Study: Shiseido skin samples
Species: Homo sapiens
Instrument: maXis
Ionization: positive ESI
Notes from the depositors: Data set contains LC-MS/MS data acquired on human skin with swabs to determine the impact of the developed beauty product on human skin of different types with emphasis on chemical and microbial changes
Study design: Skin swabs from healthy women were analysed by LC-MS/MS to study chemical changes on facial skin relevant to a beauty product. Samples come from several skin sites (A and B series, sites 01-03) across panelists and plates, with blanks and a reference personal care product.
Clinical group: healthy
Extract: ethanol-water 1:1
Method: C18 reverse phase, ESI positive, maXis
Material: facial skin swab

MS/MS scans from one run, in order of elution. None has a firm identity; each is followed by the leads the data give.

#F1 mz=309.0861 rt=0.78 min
Masse 109.094, Int. 6 | Masse 157.103, Int. 7 | Masse 174.028, Int. 3 | Masse 175.031, Int. 10 | Masse 182.082, Int. 11 | Masse 185.193, Int. 5 | Masse 237.059, Int. 25 | Masse 263.083, Int. 100 [C16H11N2O2+ (loss of CH2O2)] | Masse 265.076, Int. 5 | Masse 266.956, Int. 8 | Masse 270.795, Int. 3 | Masse 281.042, Int. 2 | Masse 281.092, Int. 9 [C16H13N2O3+ (loss of CO)] | Masse 291.905, Int. 6 | Masse 307.107, Int. 11 | Masse 309.086, Int. 27 [C17H13N2O4+ precursor]
ID: C17H13N2O4+; most likely C17H12N2O4 as [M+H]+. No structure assigned. This scan alone may not settle the call.
Ranked candidates for C17H12N2O4 [M+H]+: Flazin, O=C(O)c1cc2c([nH]c3ccccc32)c(-c2ccc(CO)o2)n1, p=0.40 | other, p=0.60

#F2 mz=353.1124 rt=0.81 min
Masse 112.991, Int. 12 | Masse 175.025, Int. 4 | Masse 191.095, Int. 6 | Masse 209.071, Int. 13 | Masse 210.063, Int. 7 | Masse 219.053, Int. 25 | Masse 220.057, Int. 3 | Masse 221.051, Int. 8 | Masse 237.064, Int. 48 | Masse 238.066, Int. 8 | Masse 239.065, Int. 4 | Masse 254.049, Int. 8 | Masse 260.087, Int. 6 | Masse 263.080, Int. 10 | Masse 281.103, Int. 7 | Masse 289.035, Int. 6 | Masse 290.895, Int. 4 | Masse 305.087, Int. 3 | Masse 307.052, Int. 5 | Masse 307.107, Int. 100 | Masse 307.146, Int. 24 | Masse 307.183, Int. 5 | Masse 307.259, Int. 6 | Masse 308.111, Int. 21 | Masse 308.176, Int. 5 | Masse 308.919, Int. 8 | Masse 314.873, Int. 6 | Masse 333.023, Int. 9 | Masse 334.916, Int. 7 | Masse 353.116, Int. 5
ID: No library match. Ranked ion formulas (unconfirmed): C11H21N4O7S+, score 0.08. Neutral losses: CH2O2 to 307.107.

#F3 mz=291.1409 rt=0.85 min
Masse 157.084, Int. 47 [C6H14NaO3+] | Masse 158.089, Int. 2 | Masse 186.920, Int. 1 | Masse 289.186, Int. 1 | Masse 291.142, Int. 100 [C11H24NaO7+ precursor]
ID: C11H24NaO7+; most likely C11H24O7 as [M+Na]+. No structure assigned. Another ion of the same compound would help confirm this.
